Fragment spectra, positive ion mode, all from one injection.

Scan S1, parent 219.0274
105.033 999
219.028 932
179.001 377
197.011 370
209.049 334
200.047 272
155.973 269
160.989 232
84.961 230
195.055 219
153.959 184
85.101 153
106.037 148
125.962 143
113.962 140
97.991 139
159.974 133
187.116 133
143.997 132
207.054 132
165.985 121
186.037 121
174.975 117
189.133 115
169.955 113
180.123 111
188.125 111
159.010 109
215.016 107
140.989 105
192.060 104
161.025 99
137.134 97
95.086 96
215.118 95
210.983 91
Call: Unassigned. Retention time: 16 s.

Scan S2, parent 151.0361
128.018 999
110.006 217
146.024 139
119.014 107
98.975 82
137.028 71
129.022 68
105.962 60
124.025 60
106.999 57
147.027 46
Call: Reads as magnesium adduct ion (MgC5H7N2O2+). Estimated probability 0.56. Retention time: 16 s.

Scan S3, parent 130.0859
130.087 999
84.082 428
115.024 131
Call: Ion C6H12NO2+, likely [M+H]+ of C6H11NO2; structure open. Class: Carboxylic acids and derivatives. A better scan would help confirm this. Estimated probability 0.90. Retention time: 19 s.
Fragment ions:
  84.082: C5H10N+ (CH2O2 lost)
  130.087: C6H12NO2+ (precursor)
Ranked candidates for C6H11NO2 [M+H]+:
  0.16 Pipecolic acid, O=C(O)C1CCCCN1
  0.84 other

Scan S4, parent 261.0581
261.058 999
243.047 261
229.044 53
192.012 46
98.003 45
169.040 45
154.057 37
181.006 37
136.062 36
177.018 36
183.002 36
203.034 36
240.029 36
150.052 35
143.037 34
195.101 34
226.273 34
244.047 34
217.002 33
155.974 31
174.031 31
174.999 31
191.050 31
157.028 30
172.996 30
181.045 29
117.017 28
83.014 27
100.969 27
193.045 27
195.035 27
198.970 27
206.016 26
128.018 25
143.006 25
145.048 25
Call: Ion formula probably C8H14NaO8+. A better scan would help confirm this. Retention time: 21 s.

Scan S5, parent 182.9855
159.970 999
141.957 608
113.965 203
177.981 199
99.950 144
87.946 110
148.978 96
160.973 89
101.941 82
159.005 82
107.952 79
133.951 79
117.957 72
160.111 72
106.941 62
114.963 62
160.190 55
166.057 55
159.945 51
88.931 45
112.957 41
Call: Likely inorganic or metal-containing ion. Estimated probability 0.80. Retention time: 23 s.

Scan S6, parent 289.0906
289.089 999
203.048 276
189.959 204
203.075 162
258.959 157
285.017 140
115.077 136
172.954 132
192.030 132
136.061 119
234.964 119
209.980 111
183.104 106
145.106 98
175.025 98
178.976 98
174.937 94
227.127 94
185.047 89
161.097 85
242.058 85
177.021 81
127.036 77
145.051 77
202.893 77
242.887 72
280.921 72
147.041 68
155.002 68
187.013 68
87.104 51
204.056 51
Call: Ion formula probably C10H18NaO8+. A better scan would help confirm this. Some main peaks are unassigned, so the spectrum may be mixed. Retention time: 33 s.

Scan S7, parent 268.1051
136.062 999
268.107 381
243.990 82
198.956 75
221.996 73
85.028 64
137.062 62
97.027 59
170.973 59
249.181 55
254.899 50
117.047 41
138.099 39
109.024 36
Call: Ion C10H14N5O4+, likely [M+H]+ of C10H13N5O4; structure open. A better scan would help confirm this. Estimated probability 0.89. Retention time: 33 s.
Fragment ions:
  85.028: C4H5O2+
  97.027: C5H5O2+
  136.062: C5H6N5+
Ranked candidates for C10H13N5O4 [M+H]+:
  0.24 Adenosine, Nc1ncnc2c1ncn2C1OC(CO)C(O)C1O
  0.76 other

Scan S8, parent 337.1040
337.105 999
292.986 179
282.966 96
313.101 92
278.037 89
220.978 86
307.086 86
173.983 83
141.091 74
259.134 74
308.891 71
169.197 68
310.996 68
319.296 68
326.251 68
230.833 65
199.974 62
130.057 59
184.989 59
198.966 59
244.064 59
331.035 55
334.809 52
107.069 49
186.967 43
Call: Unassigned. Retention time: 46 s.

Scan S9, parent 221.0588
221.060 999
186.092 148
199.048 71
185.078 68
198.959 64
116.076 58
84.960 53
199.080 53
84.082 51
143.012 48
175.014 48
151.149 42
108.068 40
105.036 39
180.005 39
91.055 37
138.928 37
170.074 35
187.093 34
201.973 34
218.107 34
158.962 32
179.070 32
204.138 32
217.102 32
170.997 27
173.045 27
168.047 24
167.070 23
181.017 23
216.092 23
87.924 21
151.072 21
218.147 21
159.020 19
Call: Composition C10H10ClN4+; not identified further. A better scan would help confirm this. Retention time: 78 s.

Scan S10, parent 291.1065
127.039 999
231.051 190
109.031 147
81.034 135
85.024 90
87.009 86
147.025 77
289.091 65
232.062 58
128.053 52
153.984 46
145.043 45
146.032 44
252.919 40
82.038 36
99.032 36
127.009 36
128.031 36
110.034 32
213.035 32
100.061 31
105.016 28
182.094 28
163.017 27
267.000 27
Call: Ion formula probably C12H19O8+. A better scan would help confirm this. Estimated probability 0.78. Retention time: 82 s.
Fragment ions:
  81.034: C5H5O+
  87.009: C3H3O3+
  127.039: C6H7O3+
  231.051: C9H11O7+ (C3H8O lost)

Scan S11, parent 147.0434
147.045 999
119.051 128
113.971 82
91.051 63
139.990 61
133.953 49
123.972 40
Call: Composition C9H7O2+; not identified further. A better scan would help confirm this. Retention time: 94 s.

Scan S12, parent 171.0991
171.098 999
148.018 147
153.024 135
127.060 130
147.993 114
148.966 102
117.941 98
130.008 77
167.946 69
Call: Composition C7H16NaO3+; not identified further. This ion alone may not settle the call. Retention time: 95 s.

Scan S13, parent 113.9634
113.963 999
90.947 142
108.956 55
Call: Reads as iron adduct ion (FeC2H4NO+). A better scan would help confirm this. Estimated probability 0.94. Retention time: 98 s.

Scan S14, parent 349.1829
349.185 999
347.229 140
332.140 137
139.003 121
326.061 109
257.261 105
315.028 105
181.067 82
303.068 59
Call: Composition C14H30NaO8+; not identified further. This ion alone may not settle the call. Retention time: 99 s.

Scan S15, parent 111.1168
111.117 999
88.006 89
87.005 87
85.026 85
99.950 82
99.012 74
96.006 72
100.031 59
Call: Ion formula probably C8H15+. Retention time: 108 s.

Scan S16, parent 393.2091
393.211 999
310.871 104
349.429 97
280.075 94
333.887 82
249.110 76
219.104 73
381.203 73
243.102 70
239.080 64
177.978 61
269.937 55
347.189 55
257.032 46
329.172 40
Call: Ion formula probably C16H34NaO9+. This ion alone may not settle the call. Retention time: 108 s.

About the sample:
Source: Citrus medica
MS platform: maXis 4G
Study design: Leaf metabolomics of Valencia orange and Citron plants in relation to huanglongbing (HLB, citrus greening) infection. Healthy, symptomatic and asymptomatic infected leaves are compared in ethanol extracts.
Material: leaf
Strain: Citron
Extract: ethanol
Dataset: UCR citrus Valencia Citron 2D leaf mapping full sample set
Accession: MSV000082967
